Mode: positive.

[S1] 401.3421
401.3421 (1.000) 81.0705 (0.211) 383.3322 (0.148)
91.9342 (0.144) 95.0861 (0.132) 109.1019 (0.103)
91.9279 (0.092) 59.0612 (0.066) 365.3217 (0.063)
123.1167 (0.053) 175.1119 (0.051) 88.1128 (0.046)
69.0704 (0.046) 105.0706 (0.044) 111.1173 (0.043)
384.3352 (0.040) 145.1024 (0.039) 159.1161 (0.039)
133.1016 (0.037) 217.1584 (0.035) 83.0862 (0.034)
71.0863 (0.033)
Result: Neutral losses: H2O to 383.3322, 2 H2O to 365.3217. Likely 7-Oxocholesterol, CC(C)CCCC(C)C1CCC2C3C(=O)C=C4CC(O)CCC4(C)C3CCC12C or a close isomer (C27H44O2, [M+H]+). Observed at 6.9 min.
Chance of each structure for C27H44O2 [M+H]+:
  7-Oxocholesterol, CC(C)CCCC(C)C1CCC2C3C(=O)C=C4CC(O)CCC4(C)C3CCC12C 0.28
  Cholesta-5,7-diene-1,3-diol, CC(C)CCCC(C)C1CCC2C3=CC=C4CC(O)CC(O)C4(C)C3CCC21C 0.10
  CCC(CCC(C)C1CCC2C1CCC1C3CCC(O)CC3=CC(=O)C12)C(C)C 0.07
  alfacalcidol, C=C1C(=CC=C2CCCC3(C)C2CCC3C(C)CCCC(C)C)CC(O)CC1O 0.06
  CC(C)CCCC(C)C1CCC2C3CCC4CC(=O)CCC4(C)C3C(=O)CC12C 0.06
  something else 0.43

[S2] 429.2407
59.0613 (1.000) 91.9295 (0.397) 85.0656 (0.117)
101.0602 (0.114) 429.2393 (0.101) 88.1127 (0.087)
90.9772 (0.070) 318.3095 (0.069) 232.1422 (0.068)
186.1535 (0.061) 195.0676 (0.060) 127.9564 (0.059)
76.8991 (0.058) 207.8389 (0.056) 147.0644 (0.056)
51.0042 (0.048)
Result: Low-mass fragments fit 88.1127 C5H14N+, 59.0613 C2H7N2+. Observed at 6.9 min.

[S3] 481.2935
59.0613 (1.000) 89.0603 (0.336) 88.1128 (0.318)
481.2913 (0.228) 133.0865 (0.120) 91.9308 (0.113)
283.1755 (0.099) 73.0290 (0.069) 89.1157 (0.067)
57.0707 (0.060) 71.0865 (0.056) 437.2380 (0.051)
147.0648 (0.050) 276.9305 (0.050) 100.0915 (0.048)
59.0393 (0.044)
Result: Ion formula probably C25H46KO6+. This ion alone may not settle the call. Much of the strong signal is not assigned to this ion. Observed at 7.0 min.

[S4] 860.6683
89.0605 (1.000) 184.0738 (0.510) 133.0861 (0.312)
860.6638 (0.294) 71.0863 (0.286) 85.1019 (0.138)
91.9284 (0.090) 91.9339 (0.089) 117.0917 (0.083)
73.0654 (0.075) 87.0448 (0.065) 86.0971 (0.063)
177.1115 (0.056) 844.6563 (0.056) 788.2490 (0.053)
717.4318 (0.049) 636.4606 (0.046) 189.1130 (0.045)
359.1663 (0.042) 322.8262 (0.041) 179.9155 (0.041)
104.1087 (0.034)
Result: Low-mass fragments fit 89.0605 C4H9O2+, 85.1019 C6H13+, 71.0863 C5H11+. Observed at 6.9 min.

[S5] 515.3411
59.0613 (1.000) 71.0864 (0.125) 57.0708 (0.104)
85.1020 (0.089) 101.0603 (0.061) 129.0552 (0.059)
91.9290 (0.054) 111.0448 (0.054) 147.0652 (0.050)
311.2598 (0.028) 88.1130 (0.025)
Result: Low-mass fragments fit 71.0864 C5H11+, 59.0613 C2H7N2+, 57.0708 C4H9+. Observed at 7.1 min.

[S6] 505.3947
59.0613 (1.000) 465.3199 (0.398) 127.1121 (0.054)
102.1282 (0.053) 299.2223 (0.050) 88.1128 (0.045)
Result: Low-mass fragments fit 102.1282 C6H16N+, 59.0613 C2H7N2+. Observed at 7.0 min.

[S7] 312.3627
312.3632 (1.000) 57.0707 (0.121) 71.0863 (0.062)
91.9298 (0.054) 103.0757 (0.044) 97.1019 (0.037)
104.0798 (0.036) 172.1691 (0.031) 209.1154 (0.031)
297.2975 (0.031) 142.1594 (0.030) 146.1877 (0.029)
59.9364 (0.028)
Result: Ion formula probably C21H46N+. Observed at 6.9 min.

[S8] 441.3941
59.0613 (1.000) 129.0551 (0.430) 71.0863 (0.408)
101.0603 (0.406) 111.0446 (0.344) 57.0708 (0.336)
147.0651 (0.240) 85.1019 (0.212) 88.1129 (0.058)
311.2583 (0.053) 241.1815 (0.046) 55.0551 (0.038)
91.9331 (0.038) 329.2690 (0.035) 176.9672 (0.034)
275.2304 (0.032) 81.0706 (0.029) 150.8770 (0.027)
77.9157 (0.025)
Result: Likely formula C27H52O4 ([M+H]+, ion C27H53O4+). Observed at 6.9 min.
Chance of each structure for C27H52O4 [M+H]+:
  CCCCCCCCCCCCCOC(=O)CCCCC(=O)OCCCCCCCC (in silico) 0.14
  something else 0.86

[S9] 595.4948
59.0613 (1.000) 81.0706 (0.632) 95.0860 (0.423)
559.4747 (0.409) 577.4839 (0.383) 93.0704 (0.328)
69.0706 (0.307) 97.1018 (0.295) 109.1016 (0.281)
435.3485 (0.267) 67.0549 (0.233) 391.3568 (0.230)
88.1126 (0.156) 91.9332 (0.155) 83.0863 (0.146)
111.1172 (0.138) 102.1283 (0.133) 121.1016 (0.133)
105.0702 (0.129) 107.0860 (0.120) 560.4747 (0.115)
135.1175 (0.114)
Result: Neutral losses: H2O to 577.4839, 2 H2O to 559.4747. Ion formula probably C36H67O6+. Observed at 7.1 min.

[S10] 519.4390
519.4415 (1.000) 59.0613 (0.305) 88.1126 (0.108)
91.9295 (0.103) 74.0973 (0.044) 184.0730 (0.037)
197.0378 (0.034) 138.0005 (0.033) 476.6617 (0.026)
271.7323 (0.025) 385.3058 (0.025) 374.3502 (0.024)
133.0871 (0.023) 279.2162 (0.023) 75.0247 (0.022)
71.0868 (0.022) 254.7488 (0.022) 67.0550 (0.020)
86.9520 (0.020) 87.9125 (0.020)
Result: Composition C31H60NaO4+; not identified further. This ion alone may not settle the call. Observed at 6.9 min.

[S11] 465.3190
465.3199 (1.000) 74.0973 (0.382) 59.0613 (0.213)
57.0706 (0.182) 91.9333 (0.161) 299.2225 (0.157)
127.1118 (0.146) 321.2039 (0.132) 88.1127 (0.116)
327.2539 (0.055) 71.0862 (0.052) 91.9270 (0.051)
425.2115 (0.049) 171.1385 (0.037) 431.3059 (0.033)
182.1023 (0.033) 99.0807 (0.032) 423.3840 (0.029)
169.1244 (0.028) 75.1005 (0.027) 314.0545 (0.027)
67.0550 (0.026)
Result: Ion formula probably C25H46NaO6+. Observed at 6.9 min.

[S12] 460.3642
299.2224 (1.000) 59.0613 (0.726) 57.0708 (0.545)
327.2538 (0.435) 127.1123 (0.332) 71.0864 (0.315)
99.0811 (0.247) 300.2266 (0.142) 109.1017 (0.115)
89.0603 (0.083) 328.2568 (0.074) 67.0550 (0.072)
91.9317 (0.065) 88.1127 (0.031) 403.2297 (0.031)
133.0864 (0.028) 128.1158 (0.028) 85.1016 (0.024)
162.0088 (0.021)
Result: Ion formula probably C25H50NO6+. Observed at 6.9 min.

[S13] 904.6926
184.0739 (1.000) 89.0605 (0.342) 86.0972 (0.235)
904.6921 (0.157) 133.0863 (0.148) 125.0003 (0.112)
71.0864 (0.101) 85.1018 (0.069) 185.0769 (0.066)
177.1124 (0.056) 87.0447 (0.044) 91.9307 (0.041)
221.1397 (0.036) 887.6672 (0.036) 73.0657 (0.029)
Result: Low-mass fragments fit 89.0605 C4H9O2+, 86.0972 C5H12N+, 71.0864 C5H11+. Observed at 6.8 min.

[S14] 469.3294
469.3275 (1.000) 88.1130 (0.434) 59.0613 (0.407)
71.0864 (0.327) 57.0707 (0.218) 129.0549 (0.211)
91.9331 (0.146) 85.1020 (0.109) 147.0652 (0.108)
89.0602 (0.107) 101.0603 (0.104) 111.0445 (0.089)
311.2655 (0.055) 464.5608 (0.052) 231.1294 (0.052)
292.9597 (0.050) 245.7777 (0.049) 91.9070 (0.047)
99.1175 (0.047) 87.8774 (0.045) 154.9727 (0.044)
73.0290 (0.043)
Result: Ion formula probably C28H46NaO4+. This ion alone may not settle the call. Observed at 6.9 min.

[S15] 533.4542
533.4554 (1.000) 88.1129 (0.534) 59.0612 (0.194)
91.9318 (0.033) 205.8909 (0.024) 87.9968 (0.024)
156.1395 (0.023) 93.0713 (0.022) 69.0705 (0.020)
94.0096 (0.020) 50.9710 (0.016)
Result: Composition C32H62NaO4+; not identified further. This ion alone may not settle the call. Observed at 6.9 min.

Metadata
Source: Homo sapiens
Instrument: Q-Exactive
Preparation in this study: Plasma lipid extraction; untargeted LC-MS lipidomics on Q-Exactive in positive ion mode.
Method: positive mode LC-MS, Q-Exactive
Clinical group: early-stage lung cancer
Material: plasma
Project: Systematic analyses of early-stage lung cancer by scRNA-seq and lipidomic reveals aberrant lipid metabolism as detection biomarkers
